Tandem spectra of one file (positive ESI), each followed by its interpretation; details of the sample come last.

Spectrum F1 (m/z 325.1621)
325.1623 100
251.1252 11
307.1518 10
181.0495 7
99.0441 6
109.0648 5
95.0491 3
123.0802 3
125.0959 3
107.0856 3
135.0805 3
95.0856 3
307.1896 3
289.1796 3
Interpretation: C15H26NaO6+; most likely C15H26O6 as [M+Na]+. No structure assigned. Estimated probability 0.77. Elutes at 135 s.
Peak formulas, by exact mass: 95.0491 C6H7O+; 95.0856 C7H11+; 99.0441 C5H7O2+; 107.0856 C8H11+; 109.0648 C7H9O+; 251.1252 C12H20NaO4+ loss of C3H6O2; 307.1518 C15H24NaO5+ loss of H2O; 325.1623 C15H26NaO6+ precursor

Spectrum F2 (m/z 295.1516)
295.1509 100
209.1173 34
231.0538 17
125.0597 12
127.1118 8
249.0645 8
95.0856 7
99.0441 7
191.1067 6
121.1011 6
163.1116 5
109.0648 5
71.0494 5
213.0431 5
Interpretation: C14H24NaO5+; most likely C14H24O5 as [M+Na]+. No structure assigned. Estimated probability 0.81. Elutes at 136 s.
Peak formulas, by exact mass: 71.0494 C4H7O+; 95.0856 C7H11+; 99.0441 C5H7O2+; 109.0648 C7H9O+; 125.0597 C7H9O2+; 127.1118 C8H15O+; 163.1116 C11H15O+; 191.1067 C12H15O2+; 209.1173 C12H17O3+ loss of C2H7NaO2; 295.1509 C14H24NaO5+ precursor

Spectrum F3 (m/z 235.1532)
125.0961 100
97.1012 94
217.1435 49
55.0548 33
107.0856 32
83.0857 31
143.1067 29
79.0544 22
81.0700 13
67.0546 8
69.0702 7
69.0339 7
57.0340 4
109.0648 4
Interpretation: A weak lead: MG 8:0;O, C11H22O5, [M+H]+. Estimated probability 0.77. Elutes at 136 s.
Peak formulas, by exact mass: 55.0548 C4H7+; 57.0340 C3H5O+; 67.0546 C5H7+; 69.0339 C4H5O+; 69.0702 C5H9+; 79.0544 C6H7+; 81.0700 C6H9+; 83.0857 C6H11+; 97.1012 C7H13+; 107.0856 C8H11+; 143.1067 C8H15O2+ loss of C3H8O3; 217.1435 C11H21O4+ loss of H2O

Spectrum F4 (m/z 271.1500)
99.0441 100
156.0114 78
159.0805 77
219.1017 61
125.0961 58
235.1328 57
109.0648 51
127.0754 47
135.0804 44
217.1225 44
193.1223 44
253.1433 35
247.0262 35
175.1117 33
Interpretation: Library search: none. No formula scored well. Elutes at 136 s.

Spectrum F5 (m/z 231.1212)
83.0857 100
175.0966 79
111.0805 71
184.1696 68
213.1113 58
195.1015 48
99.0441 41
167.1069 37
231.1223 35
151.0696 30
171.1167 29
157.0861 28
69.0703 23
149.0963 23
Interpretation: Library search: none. No formula scored well. Precursor loses H2O to 213.1113, 2 H2O to 195.1015. Low-mass fragments fit 171.1167 C13H15+, 83.0857 C6H11+, 69.0703 C5H9+. Elutes at 138 s.

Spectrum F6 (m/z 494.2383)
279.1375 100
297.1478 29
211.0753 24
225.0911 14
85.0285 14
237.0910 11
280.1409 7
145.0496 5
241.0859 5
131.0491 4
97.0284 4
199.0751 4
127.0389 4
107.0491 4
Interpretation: C25H36NO9+; most likely C25H32O9 as [M+NH4]+. No structure assigned. Much of the strong signal is not assigned to this ion. Elutes at 138 s.

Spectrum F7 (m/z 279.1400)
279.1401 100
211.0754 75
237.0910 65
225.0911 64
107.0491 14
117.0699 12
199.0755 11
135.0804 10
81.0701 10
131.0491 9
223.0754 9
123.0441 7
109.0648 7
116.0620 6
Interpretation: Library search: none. No formula scored well. Low-mass fragments fit 117.0699 C9H9+, 81.0701 C6H9+. Elutes at 140 s.

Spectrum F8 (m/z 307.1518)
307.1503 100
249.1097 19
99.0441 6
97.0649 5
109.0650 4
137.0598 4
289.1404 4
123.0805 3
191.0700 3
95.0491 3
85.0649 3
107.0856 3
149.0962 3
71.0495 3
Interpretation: C15H24NaO5+; most likely C15H24O5 as [M+Na]+. No structure assigned. Estimated probability 0.77. Elutes at 141 s.
Peak formulas, by exact mass: 71.0495 C4H7O+; 85.0649 C5H9O+; 95.0491 C6H7O+; 97.0649 C6H9O+; 99.0441 C5H7O2+; 107.0856 C8H11+; 109.0650 C7H9O+; 137.0598 C8H9O2+; 149.0962 C10H13O+; 249.1097 C12H18NaO4+ loss of C3H6O; 289.1404 C15H22NaO4+ loss of H2O; 307.1503 C15H24NaO5+ precursor

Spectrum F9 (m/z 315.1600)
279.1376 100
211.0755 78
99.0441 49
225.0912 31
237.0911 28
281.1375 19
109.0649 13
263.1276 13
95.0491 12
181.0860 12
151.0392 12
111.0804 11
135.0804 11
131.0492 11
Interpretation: C19H23O4+; most likely C19H22O4 as [M+H]+. No structure assigned. Estimated probability 0.79. Elutes at 141 s.
Peak formulas, by exact mass: 95.0491 C6H7O+; 99.0441 C5H7O2+; 109.0649 C7H9O+; 111.0804 C7H11O+; 131.0492 C9H7O+; 151.0392 C8H7O3+; 181.0860 C10H13O3+; 211.0755 C14H11O2+; 225.0912 C15H13O2+ loss of C4H10O2; 237.0911 C16H13O2+ loss of C3H10O2; 263.1276 C15H19O4+ loss of C4H4; 279.1376 C19H19O2+ loss of 2 H2O

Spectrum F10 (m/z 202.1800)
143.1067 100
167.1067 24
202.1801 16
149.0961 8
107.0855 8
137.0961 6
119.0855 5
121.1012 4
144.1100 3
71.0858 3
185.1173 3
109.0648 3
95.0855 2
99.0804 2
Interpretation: Likely Hexanoylcholine, CCCCCC(=O)OCC[N+](C)(C)C (C11H24NO2, [M]+). Class: Organonitrogen compounds. Estimated probability 0.72. Elutes at 141 s.
Possible structures for C11H24NO2 [M]+ (probability): Hexanoylcholine, CCCCCC(=O)OCC[N+](C)(C)C, p=72%; other, p=28%
Peak formulas, by exact mass: 107.0855 C8H11+ loss of C3H13NO2; 143.1067 C8H15O2+ (piece *CCOC(=O)CCCCC); 202.1801 C11H24NO2+ precursor

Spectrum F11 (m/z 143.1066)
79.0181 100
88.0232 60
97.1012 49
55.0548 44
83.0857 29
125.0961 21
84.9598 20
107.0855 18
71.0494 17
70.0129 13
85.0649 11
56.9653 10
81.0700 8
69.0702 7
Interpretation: Composition C8H15O2+; not identified further. Possibly formed in the source. Much of the strong signal is not assigned to this ion. Elutes at 142 s.

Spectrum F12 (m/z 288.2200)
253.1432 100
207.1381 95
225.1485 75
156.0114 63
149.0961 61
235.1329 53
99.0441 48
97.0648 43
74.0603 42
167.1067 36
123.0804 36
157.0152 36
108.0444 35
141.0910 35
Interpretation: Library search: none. No formula scored well. Low-mass fragments fit 74.0603 C3H8NO+. Elutes at 143 s.

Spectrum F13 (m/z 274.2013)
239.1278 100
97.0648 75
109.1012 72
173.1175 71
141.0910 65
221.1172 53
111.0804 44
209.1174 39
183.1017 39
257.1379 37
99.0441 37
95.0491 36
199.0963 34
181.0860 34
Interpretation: C14H28NO4+; most likely C14H24O4 as [M+NH4]+. No structure assigned. Estimated probability 0.85. Elutes at 144 s.
Peak formulas, by exact mass: 95.0491 C6H7O+; 97.0648 C6H9O+; 99.0441 C5H7O2+; 109.1012 C8H13+; 111.0804 C7H11O+; 141.0910 C8H13O2+; 173.1175 C9H17O3+

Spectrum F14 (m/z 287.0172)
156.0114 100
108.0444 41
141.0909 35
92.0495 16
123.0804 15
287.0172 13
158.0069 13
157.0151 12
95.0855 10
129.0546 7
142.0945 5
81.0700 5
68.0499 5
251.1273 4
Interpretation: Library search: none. No formula scored well. Low-mass fragments fit 81.0700 C6H9+. Elutes at 146 s.

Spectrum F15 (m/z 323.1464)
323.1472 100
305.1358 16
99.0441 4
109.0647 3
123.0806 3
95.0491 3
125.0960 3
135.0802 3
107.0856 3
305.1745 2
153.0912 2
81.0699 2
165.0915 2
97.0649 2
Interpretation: C15H24NaO6+; most likely C15H24O6 as [M+Na]+. No structure assigned. Estimated probability 0.84. Elutes at 146 s.
Peak formulas, by exact mass: 81.0699 C6H9+; 95.0491 C6H7O+; 97.0649 C6H9O+; 99.0441 C5H7O2+; 107.0856 C8H11+; 109.0647 C7H9O+; 153.0912 C9H13O2+; 165.0915 C10H13O2+; 305.1358 C15H22NaO5+ loss of H2O; 323.1472 C15H24NaO6+ precursor

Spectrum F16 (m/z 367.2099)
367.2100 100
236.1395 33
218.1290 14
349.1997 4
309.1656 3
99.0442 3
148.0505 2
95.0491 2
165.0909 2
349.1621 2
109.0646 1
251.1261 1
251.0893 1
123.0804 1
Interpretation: [M+Na]+ of C18H32O6; a weak lead is delta14-9-PhytoF, CCC(O)C=CC(O)C1CC(O)C(CCCCCCCC(=O)O)O1 or something close to it. Estimated probability 0.56. Elutes at 147 s.
Possible structures for C18H32O6 [M+Na]+ (probability): delta14-9-PhytoF, CCC(O)C=CC(O)C1CC(O)C(CCCCCCCC(=O)O)O1, p=14%; delta10-13-PhytoF, CCC1OC(C(O)C=CC(O)CCCCCCCC(=O)O)CC1O, p=6%; delta14-10-PhytoF, CCC(O)C=CC1OC(C(O)CCCCCCCC(=O)O)CC1O, p=6%; FA 18:2+4O, CCC(O)C1CC(O)C(C=CC(O)CCCCCCCC(=O)O)O1, p=6%; CCC(O)C1CC(O)C(CC=CCC(O)CCCCCC(=O)O)O1, p=5%; other, p=63%
Peak formulas, by exact mass: 95.0491 C6H7O+; 99.0442 C5H7O2+; 109.0646 C7H9O+; 165.0909 C10H13O2+; 309.1656 C15H26NaO5+ loss of C3H6O; 349.1997 C18H30NaO5+ loss of H2O; 367.2100 C18H32NaO6+ precursor

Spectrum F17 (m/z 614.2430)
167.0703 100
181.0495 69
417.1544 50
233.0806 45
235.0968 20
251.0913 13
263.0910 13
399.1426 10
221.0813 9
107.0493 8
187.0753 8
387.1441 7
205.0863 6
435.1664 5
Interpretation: [M+NH4]+ of C28H36O14; a weak lead is COc1cc(C(=O)C2COC(c3cc(OC)c(OC4OC(CO)C(O)C(O)C4O)c(OC)c3)C2CO)cc(OC)c1O or something close to it. Class: Lignan glycosides. Estimated probability 0.52. Elutes at 148 s.
Peak formulas, by exact mass: 107.0493 C7H7O+; 167.0703 C9H11O3+; 181.0495 C9H9O4+; 187.0753 C12H11O2+; 205.0863 C12H13O3+; 221.0813 C12H13O4+; 233.0806 C13H13O4+; 235.0968 C13H15O4+; 251.0913 C13H15O5+; 263.0910 C14H15O5+; 387.1441 C21H23O7+; 417.1544 C22H25O8+; 435.1664 C22H27O9+

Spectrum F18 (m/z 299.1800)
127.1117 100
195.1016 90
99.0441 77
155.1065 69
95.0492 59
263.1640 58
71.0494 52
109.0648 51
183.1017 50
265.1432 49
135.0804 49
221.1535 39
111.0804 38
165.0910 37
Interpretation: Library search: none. No formula scored well. Low-mass fragments fit 71.0494 C4H7O+. Elutes at 150 s.

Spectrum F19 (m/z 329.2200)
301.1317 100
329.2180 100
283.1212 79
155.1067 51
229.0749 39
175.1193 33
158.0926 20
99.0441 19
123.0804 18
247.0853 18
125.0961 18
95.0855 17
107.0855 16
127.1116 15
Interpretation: Tentative composition C15H29N4O4+. Estimated probability 0.74. Elutes at 151 s.
Peak formulas, by exact mass: 95.0855 C7H11+; 99.0441 C5H7O2+; 107.0855 C8H11+; 127.1116 C8H15O+; 155.1067 C9H15O2+; 158.0926 C6H12N3O2+; 175.1193 C6H15N4O2+; 329.2180 C15H29N4O4+ precursor

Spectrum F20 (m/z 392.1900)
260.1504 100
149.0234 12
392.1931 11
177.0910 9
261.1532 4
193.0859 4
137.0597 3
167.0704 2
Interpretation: Reads as magnesium adduct ion (MgC16H33N2O5Cl+). Estimated probability 0.54. Elutes at 151 s.

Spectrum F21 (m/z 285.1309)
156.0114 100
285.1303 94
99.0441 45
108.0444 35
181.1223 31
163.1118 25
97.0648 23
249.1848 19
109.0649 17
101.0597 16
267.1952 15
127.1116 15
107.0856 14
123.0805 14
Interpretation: Tentative composition C12H22NaO6+. Another ion of the same compound would help confirm this. Estimated probability 0.66. Elutes at 152 s.
Peak formulas, by exact mass: 97.0648 C6H9O+; 99.0441 C5H7O2+; 101.0597 C5H9O2+; 107.0856 C8H11+; 109.0649 C7H9O+; 127.1116 C8H15O+; 163.1118 C11H15O+; 181.1223 C11H17O2+; 285.1303 C12H22NaO6+ precursor

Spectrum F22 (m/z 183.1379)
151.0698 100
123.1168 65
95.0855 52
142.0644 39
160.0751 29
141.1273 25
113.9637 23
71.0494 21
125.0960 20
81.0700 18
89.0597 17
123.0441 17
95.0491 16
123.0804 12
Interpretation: C11H19O2+; most likely C11H18O2 as [M+H]+. No structure assigned. Estimated probability 0.82. Elutes at 152 s.
Peak formulas, by exact mass: 71.0494 C4H7O+; 81.0700 C6H9+; 95.0491 C6H7O+ loss of C5H12O; 95.0855 C7H11+ loss of C4H8O2; 123.1168 C9H15+ loss of C2H4O2; 141.1273 C9H17O+ loss of C2H2O

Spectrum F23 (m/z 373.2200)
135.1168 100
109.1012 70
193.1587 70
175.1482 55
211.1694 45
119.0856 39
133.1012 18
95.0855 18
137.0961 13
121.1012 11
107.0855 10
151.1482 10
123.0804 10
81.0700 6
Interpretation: C19H33O7+; most likely C19H32O7 as [M+H]+. No structure assigned. Class: Fatty Acyls. Estimated probability 0.98. Elutes at 153 s.
Possible structures for C19H32O7 [M+H]+ (probability): CC1=CC(=O)CC(C)(C)C1CCC(C)OC1OC(CO)C(O)C(O)C1O, p=12%; other, p=88%
Peak formulas, by exact mass: 81.0700 C6H9+; 95.0855 C7H11+; 107.0855 C8H11+; 109.1012 C8H13+; 119.0856 C9H11+; 135.1168 C10H15+; 137.0961 C9H13O+; 151.1482 C11H19+; 175.1482 C13H19+; 193.1587 C13H21O+; 211.1694 C13H23O2+

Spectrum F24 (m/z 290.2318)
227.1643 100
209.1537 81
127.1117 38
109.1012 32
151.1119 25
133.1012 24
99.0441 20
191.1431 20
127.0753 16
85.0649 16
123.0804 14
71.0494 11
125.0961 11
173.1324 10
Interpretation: C15H32NO4+; most likely C15H28O4 as [M+NH4]+. No structure assigned. Estimated probability 0.83. Elutes at 154 s.
Peak formulas, by exact mass: 71.0494 C4H7O+; 85.0649 C5H9O+; 99.0441 C5H7O2+; 109.1012 C8H13+; 127.0753 C7H11O2+; 127.1117 C8H15O+; 151.1119 C10H15O+; 173.1324 C13H17+; 191.1431 C13H19O+ loss of C2H13NO3; 209.1537 C13H21O2+ loss of C2H11NO2; 227.1643 C13H23O3+ loss of C2H9NO

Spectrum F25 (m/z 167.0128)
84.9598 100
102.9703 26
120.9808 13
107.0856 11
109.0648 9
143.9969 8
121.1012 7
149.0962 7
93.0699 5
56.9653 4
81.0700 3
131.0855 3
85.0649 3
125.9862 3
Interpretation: Reads as inorganic or metal-containing ion. Estimated probability 0.80. Elutes at 154 s.

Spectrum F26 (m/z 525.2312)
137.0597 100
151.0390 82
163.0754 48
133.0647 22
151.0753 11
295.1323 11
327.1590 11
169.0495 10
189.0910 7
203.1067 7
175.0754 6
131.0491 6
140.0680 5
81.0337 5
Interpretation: [M+H]+ of C26H36O11; a weak lead is Secoisolariciresinol monoglucoside, COc1cc(CC(CO)C(COC2OC(CO)C(O)C(O)C2O)Cc2ccc(O)c(OC)c2)ccc1O or something close to it. Class: Lignan glycosides. Estimated probability 0.50. Elutes at 157 s.
Possible structures for C26H36O11 [M+H]+ (probability): Secoisolariciresinol monoglucoside, COc1cc(CC(CO)C(COC2OC(CO)C(O)C(O)C2O)Cc2ccc(O)c(OC)c2)ccc1O, p=27%; other, p=73%
Peak formulas, by exact mass: 81.0337 C5H5O+; 131.0491 C9H7O+; 133.0647 C9H9O+; 137.0597 C8H9O2+; 151.0390 C8H7O3+; 151.0753 C9H11O2+; 163.0754 C10H11O2+; 169.0495 C8H9O4+; 175.0754 C11H11O2+; 189.0910 C12H13O2+; 203.1067 C13H15O2+; 327.1590 C20H23O4+

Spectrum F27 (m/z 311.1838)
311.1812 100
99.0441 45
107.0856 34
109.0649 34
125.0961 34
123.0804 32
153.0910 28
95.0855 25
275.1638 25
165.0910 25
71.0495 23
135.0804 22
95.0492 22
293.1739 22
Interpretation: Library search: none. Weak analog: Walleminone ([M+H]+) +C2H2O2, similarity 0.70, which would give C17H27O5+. Formula candidates: C17H27O5+ (score 0.88, explains 100%). Assuming C17H27O5+: fragment formulas: 293.1739 C17H25O4+, 275.1638 C17H23O3+, 165.0910 C10H13O2+, 153.0910 C9H13O2+, 109.0649 C7H9O+, 107.0856 C8H11+, 99.0441 C5H7O2+, 95.0855 C7H11+, 95.0492 C6H7O+, 71.0495 C4H7O+. Precursor loses H2O to 293.1739, 2 H2O to 275.1638. Elutes at 158 s.

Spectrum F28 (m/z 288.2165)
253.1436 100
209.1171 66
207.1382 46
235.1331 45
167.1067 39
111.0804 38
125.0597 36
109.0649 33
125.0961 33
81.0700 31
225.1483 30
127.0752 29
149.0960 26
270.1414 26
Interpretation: Tentative composition C15H30NO4+. A better scan would help confirm this. Estimated probability 0.76. Elutes at 159 s.
Peak formulas, by exact mass: 81.0700 C6H9+; 109.0649 C7H9O+; 111.0804 C7H11O+; 125.0597 C7H9O2+; 127.0752 C7H11O2+; 149.0960 C10H13O+; 207.1382 C13H19O2+ loss of C2H11NO2; 225.1483 C13H21O3+ loss of C2H9NO

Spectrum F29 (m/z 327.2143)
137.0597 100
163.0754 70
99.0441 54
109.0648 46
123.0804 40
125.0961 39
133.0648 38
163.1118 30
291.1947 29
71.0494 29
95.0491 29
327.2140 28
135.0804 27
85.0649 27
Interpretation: C18H31O5+; most likely C18H30O5 as [M+H]+. No structure assigned. Estimated probability 0.87. Elutes at 159 s.
Peak formulas, by exact mass: 71.0494 C4H7O+; 85.0649 C5H9O+; 95.0491 C6H7O+; 99.0441 C5H7O2+; 109.0648 C7H9O+; 133.0648 C9H9O+; 137.0597 C8H9O2+; 163.0754 C10H11O2+; 163.1118 C11H15O+; 291.1947 C18H27O3+ loss of 2 H2O; 327.2140 C18H31O5+ precursor

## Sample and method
Organism: Homo sapiens
Acquired on: Q Exactive
Material: vagina
Method: C18 positive ESI, Q Exactive
Extract: ethanol-water (9:1)
Clinical group: healthy
Dataset: Amerindians UrbanizationGradient
Tags: feces, urine, skin, urban
MassIVE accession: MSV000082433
